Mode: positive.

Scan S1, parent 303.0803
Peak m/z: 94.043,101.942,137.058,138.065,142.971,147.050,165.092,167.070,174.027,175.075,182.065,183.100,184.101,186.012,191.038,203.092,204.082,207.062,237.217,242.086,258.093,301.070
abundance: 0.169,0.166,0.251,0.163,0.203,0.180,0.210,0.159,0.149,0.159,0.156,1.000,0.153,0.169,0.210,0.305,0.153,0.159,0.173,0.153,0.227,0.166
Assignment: By mass alone: 165.092 C10H13O2+. No formula scored well. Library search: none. It comes off at 1.6 min.

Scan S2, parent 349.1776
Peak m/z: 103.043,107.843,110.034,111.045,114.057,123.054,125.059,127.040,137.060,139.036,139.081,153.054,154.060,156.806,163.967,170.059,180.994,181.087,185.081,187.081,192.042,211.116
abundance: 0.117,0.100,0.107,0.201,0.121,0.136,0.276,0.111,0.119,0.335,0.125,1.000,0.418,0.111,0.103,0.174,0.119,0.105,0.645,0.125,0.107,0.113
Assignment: By mass alone: 111.045 C6H7O2+. No formula scored well. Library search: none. It comes off at 2.5 min.

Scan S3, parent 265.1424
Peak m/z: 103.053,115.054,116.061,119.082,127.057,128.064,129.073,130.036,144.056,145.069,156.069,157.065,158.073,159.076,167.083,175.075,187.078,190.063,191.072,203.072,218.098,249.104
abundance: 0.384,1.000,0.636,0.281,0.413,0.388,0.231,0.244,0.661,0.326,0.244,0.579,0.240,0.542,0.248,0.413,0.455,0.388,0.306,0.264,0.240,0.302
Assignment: Likely formula C15H20O4 ([M+H]+, ion C15H21O4+). Much of the strong signal is not assigned to this ion. It comes off at 2.8 min.

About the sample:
Source given for the study: Homo sapiens
Instrument: maXis
Study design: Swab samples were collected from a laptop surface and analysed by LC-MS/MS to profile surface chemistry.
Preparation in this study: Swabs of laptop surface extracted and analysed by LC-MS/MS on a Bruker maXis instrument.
Setting: laptop surface
Material: laptop surface swab
Title: laptop v3
Repository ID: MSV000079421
